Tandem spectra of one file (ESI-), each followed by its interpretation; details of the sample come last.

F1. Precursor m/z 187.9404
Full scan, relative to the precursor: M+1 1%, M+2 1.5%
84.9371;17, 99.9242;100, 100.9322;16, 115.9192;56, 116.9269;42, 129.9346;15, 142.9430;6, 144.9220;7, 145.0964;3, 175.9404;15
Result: Reads as inorganic or metal-containing ion. (p = 0.80). RT = 8.8 min Collision energy 30.

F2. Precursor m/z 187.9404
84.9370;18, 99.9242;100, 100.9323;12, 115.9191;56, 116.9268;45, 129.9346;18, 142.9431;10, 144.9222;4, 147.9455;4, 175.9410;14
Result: Reads as inorganic or metal-containing ion. (p = 0.80). RT = 8.9 min Collision energy 30.

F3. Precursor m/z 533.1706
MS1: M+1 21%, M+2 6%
179.0546;3, 191.0547;100 = C7H11O6-
Result: Best ion formula, uncertain: C19H33O17-. (p = 0.63). RT = 9.0 min Collision energy 30.
Possible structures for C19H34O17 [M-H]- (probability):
  0.12 OCC1OC(OC(CO)C2OC(O)C(O)C(O)C2OC2OC(CO)C(O)C(O)C2O)C(O)C(O)C1O
  0.88 none of these

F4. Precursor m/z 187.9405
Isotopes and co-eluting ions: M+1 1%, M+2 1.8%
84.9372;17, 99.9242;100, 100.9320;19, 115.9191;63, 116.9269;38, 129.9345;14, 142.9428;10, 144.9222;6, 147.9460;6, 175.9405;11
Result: Reads as inorganic or metal-containing ion. (p = 0.80). RT = 8.7 min Collision energy 30.

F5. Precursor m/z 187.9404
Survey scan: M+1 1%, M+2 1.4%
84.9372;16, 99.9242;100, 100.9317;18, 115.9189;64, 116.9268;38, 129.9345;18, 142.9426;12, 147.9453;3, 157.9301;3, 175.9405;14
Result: Reads as inorganic or metal-containing ion. (p = 0.80). RT = 9.0 min Collision energy 30.

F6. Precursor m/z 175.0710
57.0330;48 = C3H5O- (loss of C3H6N2O3), 74.0233;30 = C2H4NO2- (loss of C4H7NO2), 85.0279;37 = C4H5O2- (loss of C2H6N2O2), 87.0435;42 = C4H7O2- (loss of C2H4N2O2), 88.0388;68 = C3H6NO2- (loss of C3H5NO2), 101.0229;38 = C4H5O3- (loss of C2H6N2O), 131.0336;32 = C5H7O4- (loss of CH4N2), 131.0450;65 = C4H7N2O3- (loss of C2H4O), 145.0603;100 = C5H9N2O3- (loss of CH2O), 146.9597;26
Result: C6H11N2O4-; most likely C6H12N2O4 as [M-H]-. No structure assigned. (p = 0.89) The spectrum may be mixed. RT = 9.0 min Collision energy 30.

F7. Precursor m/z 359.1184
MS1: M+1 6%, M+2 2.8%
59.9130;4, 88.0392;4, 125.0809;4, 138.8232;4, 161.0442;16 = C6H9O5- (loss of C6H14O7), 179.0546;100 = C6H11O6- (loss of C6H12O6), 185.0923;6, 275.9676;4, 326.0238;5, 341.1418;5
Result: Best ion formula, uncertain: C12H23O12-. (p = 0.59). RT = 9.1 min Collision energy 30.

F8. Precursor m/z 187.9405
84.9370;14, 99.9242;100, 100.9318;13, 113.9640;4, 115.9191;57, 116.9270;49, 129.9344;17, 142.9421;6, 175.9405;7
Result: Reads as inorganic or metal-containing ion. (p = 0.80). RT = 9.1 min Collision energy 30.

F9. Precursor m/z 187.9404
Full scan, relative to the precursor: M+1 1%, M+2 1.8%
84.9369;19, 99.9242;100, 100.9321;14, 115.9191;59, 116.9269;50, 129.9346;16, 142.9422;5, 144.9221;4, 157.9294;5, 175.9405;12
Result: Reads as inorganic or metal-containing ion. (p = 0.80). RT = 9.0 min Collision energy 30.

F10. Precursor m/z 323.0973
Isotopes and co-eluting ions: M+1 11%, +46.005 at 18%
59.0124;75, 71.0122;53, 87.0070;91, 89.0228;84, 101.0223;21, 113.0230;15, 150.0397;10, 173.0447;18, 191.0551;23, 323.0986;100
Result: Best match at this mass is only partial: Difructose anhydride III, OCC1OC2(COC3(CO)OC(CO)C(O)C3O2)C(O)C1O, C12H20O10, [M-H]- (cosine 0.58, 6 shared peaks). Candidate ion formulas, none certain: C13H15N4O6- (86% of fragment height). Precursor loses C5H8O4 to 191.0551. Fragments with one fitting formula: 113.0230 C5H5O3-, 89.0228 C3H5O3-, 87.0070 C3H3O3-, 71.0122 C3H3O2-, 59.0124 C2H3O2-. RT = 9.1 min Collision energy 30.

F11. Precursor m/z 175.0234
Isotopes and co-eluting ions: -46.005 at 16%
57.0331;53 = C3H5O- (loss of C3H2O5), 74.0233;55, 85.0277;49 = C4H5O2- (loss of C2H2O4), 87.0436;62 = C4H7O2- (loss of C2O4), 87.0550;39, 101.0229;57 = C4H5O3- (loss of C2H2O3), 113.0230;33 = C5H5O3- (loss of CH2O3), 131.0336;48 = C5H7O4- (loss of CO2), 131.0450;100, 146.9595;41
Result: Best ion formula, uncertain: C6H7O6-. A better scan would help confirm this. (p = 0.71). RT = 9.1 min Collision energy 30.

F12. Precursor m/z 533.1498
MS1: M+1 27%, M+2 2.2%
145.0607;5, 161.0438;5 = C6H9O5-, 173.0445;18 = C7H9O5-, 179.0343;18 = C9H7O4-, 179.0552;60 = C6H11O6-, 191.0548;100 = C7H11O6-, 197.7737;12, 197.7947;7, 304.2059;5, 353.0864;16 = C16H17O9- (loss of C6H12O6)
Result: C22H29O15-; most likely C22H30O15 as [M-H]-. No structure assigned. (p = 0.89). RT = 8.8 min Collision energy 30.

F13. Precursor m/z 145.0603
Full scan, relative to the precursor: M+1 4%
88.0389;100 = C3H6NO2- (loss of C2H3NO), 128.9732;25, 145.0600;27 = C5H9N2O3- precursor
Result: C5H9N2O3-; most likely C5H10N2O3 as [M-H]-. No structure assigned. A better scan would help confirm this. (p = 0.72). RT = 9.0 min Collision energy 30.
Possible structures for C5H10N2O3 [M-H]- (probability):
  0.26 Glutamine, NC(=O)CCC(N)C(=O)O
  0.74 none of these

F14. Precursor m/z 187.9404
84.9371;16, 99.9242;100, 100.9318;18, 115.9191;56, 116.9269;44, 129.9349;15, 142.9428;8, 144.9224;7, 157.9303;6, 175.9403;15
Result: Reads as inorganic or metal-containing ion. (p = 0.80). RT = 8.6 min Collision energy 30.

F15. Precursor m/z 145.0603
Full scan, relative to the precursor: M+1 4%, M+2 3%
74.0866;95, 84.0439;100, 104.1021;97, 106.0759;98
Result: Best ion formula, uncertain: C5H9N2O3-. Possibly formed in the source. Some main peaks are unassigned, so the spectrum may be mixed. RT = 8.9 min Collision energy 30.

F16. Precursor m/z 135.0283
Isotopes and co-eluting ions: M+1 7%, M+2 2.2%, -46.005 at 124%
60.9080;7, 60.9671;7, 62.0018;7, 69.0050;7, 72.9914;7 = C2HO3- (loss of C2H6O2), 75.0071;100 = C2H3O3- (loss of C2H4O2), 135.0280;27 = C4H7O5- precursor
Result: Best ion formula, uncertain: C4H7O5-. (p = 0.66). RT = 8.9 min Collision energy 30.

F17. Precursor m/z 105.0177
59.0122;27 = C2H3O2- (loss of CH2O2), 72.9915;67 = C2HO3- (loss of CH4O), 75.0071;48 = C2H3O3- (loss of CH2O), 105.0176;100 = C3H5O4- precursor
Result: Best ion formula, uncertain: C3H5O4-. (p = 0.85). RT = 8.8 min Collision energy 30.

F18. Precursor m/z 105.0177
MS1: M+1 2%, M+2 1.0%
59.0121;12 = C2H3O2- (loss of CH2O2), 72.9914;73 = C2HO3- (loss of CH4O), 75.0072;53 = C2H3O3- (loss of CH2O), 105.0173;100 = C3H5O4- precursor
Result: Best ion formula, uncertain: C3H5O4-. (p = 0.85). RT = 8.7 min Collision energy 30.

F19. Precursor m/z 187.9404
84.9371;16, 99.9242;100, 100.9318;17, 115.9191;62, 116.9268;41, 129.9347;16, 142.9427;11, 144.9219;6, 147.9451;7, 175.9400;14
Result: Reads as inorganic or metal-containing ion. (p = 0.80). RT = 8.6 min Collision energy 30.

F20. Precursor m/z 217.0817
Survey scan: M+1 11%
88.0388;100 = C3H6NO2- (loss of C5H7NO3), 127.0389;7 = C6H7O3- (loss of C2H6N2O2), 127.0491;3, 128.0338;13 = C5H6NO3- (loss of C3H7NO2), 129.1020;7 = C6H13N2O- (loss of C2O4), 155.0339;5 = C7H7O4- (loss of CH6N2O), 155.0810;23 = C7H11N2O2- (loss of CH2O3), 173.0921;5 = C7H13N2O3- (loss of CO2), 199.0710;47 = C8H11N2O4- (loss of H2O), 217.0818;13 = C8H13N2O5- precursor
Result: [M-H]- of C8H14N2O5; probably Alanine glutamate, CC(N)C(=O)NC(CCC(=O)O)C(=O)O or a near isomer. (p = 0.74). RT = 8.9 min Collision energy 30.
Possible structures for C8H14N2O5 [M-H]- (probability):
  0.74 Alanine glutamate, CC(N)C(=O)NC(CCC(=O)O)C(=O)O
  0.26 none of these

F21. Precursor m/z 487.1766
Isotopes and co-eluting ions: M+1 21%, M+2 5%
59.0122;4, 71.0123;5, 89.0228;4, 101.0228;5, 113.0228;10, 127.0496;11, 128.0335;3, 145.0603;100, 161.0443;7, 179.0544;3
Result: Candidate ion formulas, none certain: C17H31N2O14- (100% of fragment height). RT = 8.8 min Collision energy 30.

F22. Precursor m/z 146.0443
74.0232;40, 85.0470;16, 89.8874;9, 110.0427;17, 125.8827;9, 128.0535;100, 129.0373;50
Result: Ion formula C5H8NO4-; adduct and structure open. A better scan would help confirm this. Some main peaks are unassigned, so the spectrum may be mixed. The spectrum may be mixed. RT = 8.7 min Collision energy 30.

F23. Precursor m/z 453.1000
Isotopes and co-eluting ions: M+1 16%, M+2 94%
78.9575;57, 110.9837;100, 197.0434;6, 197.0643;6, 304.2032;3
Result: Candidate ion formulas, none certain: C14H22N4O11P- (85% of fragment height); C14H26ClO14- (85% of fragment height). RT = 8.6 min Collision energy 30.

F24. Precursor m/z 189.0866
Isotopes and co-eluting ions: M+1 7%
73.0390;5 = C2H5N2O- (loss of C5H8O3), 88.0387;79 = C3H6NO2- (loss of C4H7NO2), 99.9241;2, 100.9244;11, 101.0704;7 = C4H9N2O- (loss of C3H4O3), 116.9194;5, 117.9270;5, 145.0603;100 = C5H9N2O3- (loss of C2H4O), 171.0284;3, 189.0874;9 = C7H13N2O4- precursor
Result: [M-H]- of C7H14N2O4; a weak lead is H-thr-ala-oh, CC(NC(=O)C(N)C(C)O)C(=O)O or something close to it. (p = 0.57). RT = 8.6 min Collision energy 30.
Possible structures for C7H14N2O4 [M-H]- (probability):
  0.57 H-thr-ala-oh, CC(NC(=O)C(N)C(C)O)C(=O)O
  0.43 none of these

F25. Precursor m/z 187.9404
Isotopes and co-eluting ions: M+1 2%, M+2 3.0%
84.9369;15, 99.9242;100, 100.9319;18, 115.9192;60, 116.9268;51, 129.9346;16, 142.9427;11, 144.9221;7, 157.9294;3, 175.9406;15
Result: Reads as inorganic or metal-containing ion. (p = 0.80). RT = 8.9 min Collision energy 30.

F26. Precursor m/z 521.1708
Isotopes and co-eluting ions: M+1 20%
59.0122;4, 85.0278;2, 161.0442;13 = C6H9O5-, 179.0546;100 = C6H11O6-
Result: Best ion formula, uncertain: C18H33O17-. (p = 0.67). RT = 8.8 min Collision energy 30.

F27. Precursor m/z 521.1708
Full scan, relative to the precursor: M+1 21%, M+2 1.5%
59.0124;4 = C2H3O2-, 85.0280;4, 89.0230;3, 131.0338;3, 161.0441;17 = C6H9O5-, 179.0547;100 = C6H11O6-
Result: Best ion formula, uncertain: C18H33O17-. (p = 0.67). RT = 9.0 min Collision energy 30.

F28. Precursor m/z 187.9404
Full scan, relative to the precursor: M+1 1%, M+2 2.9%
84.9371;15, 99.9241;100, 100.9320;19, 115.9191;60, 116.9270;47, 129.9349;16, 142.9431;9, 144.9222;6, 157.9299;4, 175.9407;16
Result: Reads as inorganic or metal-containing ion. (p = 0.80). RT = 8.8 min Collision energy 30.

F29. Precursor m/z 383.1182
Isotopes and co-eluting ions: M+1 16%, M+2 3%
191.0547;100 = C7H11O6- (loss of C7H12O6)
Result: Ion formula C14H23O12-; adduct and structure open. A better scan would help confirm this. (p = 0.95). RT = 9.1 min Collision energy 30.

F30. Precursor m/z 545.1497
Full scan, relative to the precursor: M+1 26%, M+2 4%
84.9441;3, 161.0967;3, 173.0443;6 = C7H9O5-, 179.0340;6 = C9H7O4-, 191.0547;100 = C7H11O6-, 253.0829;3, 268.8458;3, 317.2328;4, 353.0862;19 = C16H17O9- (loss of C7H12O6), 479.1422;3
Result: Best ion formula, uncertain: C23H29O15-. (p = 0.60). RT = 9.1 min Collision energy 30.

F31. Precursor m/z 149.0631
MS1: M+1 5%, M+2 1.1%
59.0123;32 = C2H3O2- (loss of C4H10S), 74.9419;3, 85.0279;3, 105.0732;100 = C5H13S- (loss of CO2), 130.0461;26, 131.0334;13, 131.0526;16 = C6H11OS- (loss of H2O), 149.0631;26 = C6H13O2S- precursor
Result: Best ion formula, uncertain: C6H13O2S-. A better scan would help confirm this. (p = 0.75). RT = 8.9 min Collision energy 30.

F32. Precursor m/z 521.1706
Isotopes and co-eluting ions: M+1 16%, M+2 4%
59.0123;3, 131.0334;3, 161.0436;12 = C6H9O5-, 179.0546;100 = C6H11O6-
Result: Best ion formula, uncertain: C18H33O17-. (p = 0.67). RT = 8.9 min Collision energy 30.

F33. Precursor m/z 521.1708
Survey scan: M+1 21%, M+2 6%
59.0124;4 = C2H3O2-, 85.0280;3, 131.0337;4, 161.0442;15 = C6H9O5-, 179.0546;100 = C6H11O6-
Result: Best ion formula, uncertain: C18H33O17-. (p = 0.67). RT = 8.9 min Collision energy 30.

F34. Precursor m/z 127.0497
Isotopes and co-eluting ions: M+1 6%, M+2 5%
82.0282;9 = C4H4NO- (loss of CH3NO), 83.0789;6, 84.0438;9 = C4H6NO- (loss of HNCO), 96.0886;7, 127.0496;100 = C5H7N2O2- precursor
Result: Best ion formula, uncertain: C5H7N2O2-. Possibly formed in the source. (p = 0.51). RT = 8.8 min Collision energy 30.

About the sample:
Organism or sample type: Homo sapiens
MS platform: Thermo Q Exactive Plus Orbitrap
Study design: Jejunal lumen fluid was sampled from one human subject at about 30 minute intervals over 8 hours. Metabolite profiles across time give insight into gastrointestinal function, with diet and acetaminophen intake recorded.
Time: time point 13
Material: jejunum lumen supernatant
Method: HILIC, negative mode
Sample metadata: factor: Time point 13
Project: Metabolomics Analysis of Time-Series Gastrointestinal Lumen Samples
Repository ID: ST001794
